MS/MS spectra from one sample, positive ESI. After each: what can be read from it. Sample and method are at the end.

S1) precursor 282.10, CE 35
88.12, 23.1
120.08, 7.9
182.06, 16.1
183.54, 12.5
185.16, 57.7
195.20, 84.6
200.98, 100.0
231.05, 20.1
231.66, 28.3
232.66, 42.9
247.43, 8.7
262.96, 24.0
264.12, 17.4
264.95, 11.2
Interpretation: Tentative composition C13H16NO6+. The call may need more than this one scan. Eluted at 1093 s.

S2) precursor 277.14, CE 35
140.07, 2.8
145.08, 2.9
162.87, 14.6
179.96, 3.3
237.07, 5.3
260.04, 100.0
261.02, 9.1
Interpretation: Ion formula C11H21N2O6+; adduct and structure open. A better scan would help confirm this. Eluted at 1129 s.

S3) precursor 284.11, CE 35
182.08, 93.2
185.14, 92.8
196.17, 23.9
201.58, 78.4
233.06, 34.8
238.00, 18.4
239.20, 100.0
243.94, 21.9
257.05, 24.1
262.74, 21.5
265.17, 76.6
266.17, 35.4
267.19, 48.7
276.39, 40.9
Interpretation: Tentative composition C11H19NNaO6+. Another ion of the same compound would help confirm this. Eluted at 1072 s.

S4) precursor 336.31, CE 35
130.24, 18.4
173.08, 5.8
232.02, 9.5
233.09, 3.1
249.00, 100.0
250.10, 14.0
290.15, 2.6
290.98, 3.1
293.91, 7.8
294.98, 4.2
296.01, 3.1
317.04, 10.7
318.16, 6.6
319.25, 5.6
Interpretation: Tentative composition C18H42NO4+. The call may need more than this one scan. Eluted at 1049 s.

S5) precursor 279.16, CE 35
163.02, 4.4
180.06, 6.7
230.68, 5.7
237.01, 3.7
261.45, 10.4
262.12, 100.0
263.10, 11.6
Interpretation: Tentative composition C11H23N2O6+. A better scan would help confirm this. Eluted at 1073 s.

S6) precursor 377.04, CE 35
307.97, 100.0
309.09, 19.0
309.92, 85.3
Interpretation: Tentative composition C15H17Cl3N3O2+. What was isolated is the M+1 isotope of that ion. Eluted at 1021 s.

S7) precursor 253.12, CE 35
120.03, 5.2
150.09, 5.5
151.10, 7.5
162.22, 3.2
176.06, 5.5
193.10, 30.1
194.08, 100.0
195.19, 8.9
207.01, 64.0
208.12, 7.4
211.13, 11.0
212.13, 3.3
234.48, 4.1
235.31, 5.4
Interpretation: Tentative composition C12H17N2O4+. The call may need more than this one scan. (p = 0.75). Eluted at 1009 s.

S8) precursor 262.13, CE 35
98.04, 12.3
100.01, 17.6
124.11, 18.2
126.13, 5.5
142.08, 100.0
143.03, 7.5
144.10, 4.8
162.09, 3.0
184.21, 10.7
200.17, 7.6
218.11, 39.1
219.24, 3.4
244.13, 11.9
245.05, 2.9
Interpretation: Tentative composition C11H20NO6+. The call may need more than this one scan. Eluted at 1125 s.

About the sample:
Source given for the study: Lotus japonicus
MS platform: LTQ-FT (Thermo Fisher Scientific)
This injection: tissue: flower; ecotype: B-129; organism: Lotus japonicus
Title: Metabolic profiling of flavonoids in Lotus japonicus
